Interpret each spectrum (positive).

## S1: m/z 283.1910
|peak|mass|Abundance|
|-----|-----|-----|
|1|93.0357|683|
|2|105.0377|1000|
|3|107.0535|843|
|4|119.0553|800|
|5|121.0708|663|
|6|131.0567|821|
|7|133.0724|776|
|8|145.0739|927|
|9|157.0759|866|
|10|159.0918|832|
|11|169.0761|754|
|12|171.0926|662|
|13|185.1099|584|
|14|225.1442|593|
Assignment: Ion formula probably C16H27O4+. This spectrum alone may not be enough to confirm it. Some main peaks are unassigned, so the spectrum may be mixed. RT = 299 s

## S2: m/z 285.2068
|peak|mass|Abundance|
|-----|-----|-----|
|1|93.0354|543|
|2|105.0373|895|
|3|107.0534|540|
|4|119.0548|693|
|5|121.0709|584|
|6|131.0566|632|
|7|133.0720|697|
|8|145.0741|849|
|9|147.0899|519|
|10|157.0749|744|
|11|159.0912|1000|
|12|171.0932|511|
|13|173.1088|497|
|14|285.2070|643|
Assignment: No formula scored well. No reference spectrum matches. RT = 301 s

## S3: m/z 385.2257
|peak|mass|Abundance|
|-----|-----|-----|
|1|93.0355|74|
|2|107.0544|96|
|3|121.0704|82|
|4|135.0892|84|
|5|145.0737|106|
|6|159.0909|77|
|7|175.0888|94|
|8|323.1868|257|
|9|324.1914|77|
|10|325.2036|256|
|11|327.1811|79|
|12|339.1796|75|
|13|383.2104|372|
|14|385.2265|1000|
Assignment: Losses from the precursor: C2H4O2 to 325.2036. No formula scored well. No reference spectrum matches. RT = 303 s

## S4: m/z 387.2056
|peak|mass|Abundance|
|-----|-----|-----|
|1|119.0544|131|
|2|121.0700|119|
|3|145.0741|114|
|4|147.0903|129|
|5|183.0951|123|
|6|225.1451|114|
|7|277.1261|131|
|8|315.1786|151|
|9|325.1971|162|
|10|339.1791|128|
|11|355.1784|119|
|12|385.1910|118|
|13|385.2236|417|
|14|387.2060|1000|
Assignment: Losses from the precursor: CH4O to 355.1784. No formula scored well. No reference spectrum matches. RT = 304 s

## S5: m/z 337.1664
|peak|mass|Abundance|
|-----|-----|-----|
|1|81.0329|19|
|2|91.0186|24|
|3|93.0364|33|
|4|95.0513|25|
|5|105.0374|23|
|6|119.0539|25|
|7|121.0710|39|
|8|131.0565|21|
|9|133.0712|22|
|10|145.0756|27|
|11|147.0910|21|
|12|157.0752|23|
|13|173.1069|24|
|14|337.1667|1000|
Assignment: By mass alone: 173.1069 C11H13N2+. No formula scored well. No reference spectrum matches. RT = 307 s

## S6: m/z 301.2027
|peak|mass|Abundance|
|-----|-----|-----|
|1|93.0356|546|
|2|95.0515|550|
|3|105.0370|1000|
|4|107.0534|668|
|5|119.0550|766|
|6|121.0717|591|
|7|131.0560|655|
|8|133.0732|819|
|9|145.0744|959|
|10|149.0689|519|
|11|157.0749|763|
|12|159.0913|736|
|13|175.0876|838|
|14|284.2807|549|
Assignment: No formula scored well. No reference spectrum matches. RT = 311 s

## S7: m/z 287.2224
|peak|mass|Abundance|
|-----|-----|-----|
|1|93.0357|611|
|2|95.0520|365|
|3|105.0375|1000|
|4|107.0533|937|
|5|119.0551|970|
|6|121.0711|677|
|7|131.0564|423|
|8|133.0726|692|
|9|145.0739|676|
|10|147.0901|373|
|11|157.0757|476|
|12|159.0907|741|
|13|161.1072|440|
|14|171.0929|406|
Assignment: By mass alone: 161.1072 C10H13N2+, 157.0757 C10H9N2+. No formula scored well. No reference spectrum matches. RT = 317 s

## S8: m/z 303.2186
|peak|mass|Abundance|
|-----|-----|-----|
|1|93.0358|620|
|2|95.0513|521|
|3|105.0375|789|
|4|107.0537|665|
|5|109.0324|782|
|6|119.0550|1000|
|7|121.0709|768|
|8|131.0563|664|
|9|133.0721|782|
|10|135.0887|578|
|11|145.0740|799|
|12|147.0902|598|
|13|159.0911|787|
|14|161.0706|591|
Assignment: No formula scored well. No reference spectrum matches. RT = 317 s

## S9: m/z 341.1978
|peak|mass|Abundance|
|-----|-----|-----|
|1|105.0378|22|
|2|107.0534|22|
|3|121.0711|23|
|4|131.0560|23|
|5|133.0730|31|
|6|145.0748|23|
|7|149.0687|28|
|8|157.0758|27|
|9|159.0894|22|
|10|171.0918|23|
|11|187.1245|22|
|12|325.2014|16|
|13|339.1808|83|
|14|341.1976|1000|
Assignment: By mass alone: 171.0918 C11H11N2+, 157.0758 C10H9N2+. No formula scored well. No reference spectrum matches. RT = 317 s

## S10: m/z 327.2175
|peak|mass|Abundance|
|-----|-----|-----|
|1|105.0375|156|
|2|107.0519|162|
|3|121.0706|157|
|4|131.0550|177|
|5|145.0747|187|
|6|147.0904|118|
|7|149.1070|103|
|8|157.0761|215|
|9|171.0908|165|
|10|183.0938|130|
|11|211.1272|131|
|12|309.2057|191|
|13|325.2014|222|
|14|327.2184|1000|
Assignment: Losses from the precursor: H2O to 309.2057. By mass alone: 157.0761 C10H9N2+, 149.1070 C9H13N2+. No formula scored well. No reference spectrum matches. RT = 317 s

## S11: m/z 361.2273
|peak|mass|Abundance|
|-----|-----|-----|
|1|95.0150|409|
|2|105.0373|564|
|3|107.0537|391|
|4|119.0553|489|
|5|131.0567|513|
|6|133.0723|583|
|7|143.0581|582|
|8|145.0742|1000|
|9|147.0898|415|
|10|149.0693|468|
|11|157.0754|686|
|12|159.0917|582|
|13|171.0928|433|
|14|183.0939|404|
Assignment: No formula scored well. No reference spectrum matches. RT = 320 s

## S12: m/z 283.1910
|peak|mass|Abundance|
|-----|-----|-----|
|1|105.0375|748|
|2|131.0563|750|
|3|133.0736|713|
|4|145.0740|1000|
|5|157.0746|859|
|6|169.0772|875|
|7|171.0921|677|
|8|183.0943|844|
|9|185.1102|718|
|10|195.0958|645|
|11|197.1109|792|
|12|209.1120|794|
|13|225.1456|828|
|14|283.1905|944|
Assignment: By mass alone: 171.0921 C11H11N2+. No formula scored well. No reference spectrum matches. RT = 320 s

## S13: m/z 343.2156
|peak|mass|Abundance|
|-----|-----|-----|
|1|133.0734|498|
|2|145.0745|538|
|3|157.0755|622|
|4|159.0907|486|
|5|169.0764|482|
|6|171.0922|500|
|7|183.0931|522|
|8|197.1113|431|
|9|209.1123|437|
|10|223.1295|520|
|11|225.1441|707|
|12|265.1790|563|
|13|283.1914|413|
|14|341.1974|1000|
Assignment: By mass alone: 171.0922 C11H11N2+, 169.0764 C11H9N2+, 157.0755 C10H9N2+. No formula scored well. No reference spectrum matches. RT = 322 s

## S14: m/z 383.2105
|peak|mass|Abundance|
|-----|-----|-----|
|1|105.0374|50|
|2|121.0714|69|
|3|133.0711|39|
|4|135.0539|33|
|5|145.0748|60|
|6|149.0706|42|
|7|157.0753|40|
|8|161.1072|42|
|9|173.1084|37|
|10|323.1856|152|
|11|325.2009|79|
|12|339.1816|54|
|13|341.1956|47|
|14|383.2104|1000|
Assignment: By mass alone: 161.1072 C10H13N2+. No formula scored well. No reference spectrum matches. RT = 325 s

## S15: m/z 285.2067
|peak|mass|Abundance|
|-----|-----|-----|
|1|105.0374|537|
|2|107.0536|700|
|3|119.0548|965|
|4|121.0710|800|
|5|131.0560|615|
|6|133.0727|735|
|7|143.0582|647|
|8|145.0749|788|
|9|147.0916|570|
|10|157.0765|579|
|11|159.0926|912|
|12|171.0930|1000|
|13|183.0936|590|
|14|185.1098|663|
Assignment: By mass alone: 157.0765 C10H9N2+. No formula scored well. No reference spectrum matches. RT = 325 s

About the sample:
Source: Sarcophyton glaucum
MS platform: maXis
Preparation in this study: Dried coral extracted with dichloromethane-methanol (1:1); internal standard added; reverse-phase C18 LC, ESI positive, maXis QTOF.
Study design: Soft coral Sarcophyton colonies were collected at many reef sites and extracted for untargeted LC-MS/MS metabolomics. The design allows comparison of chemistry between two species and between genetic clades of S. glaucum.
Sample: latitude and longitude as deposited: 7.08 N, 134.26 E; extract: dichloromethane-methanol (1:1); method: C18 reverse phase, ESI positive, maXis; genotype: clade D; material: soft coral tissue, dried
Study: Sarcophyton coral samples from Palau
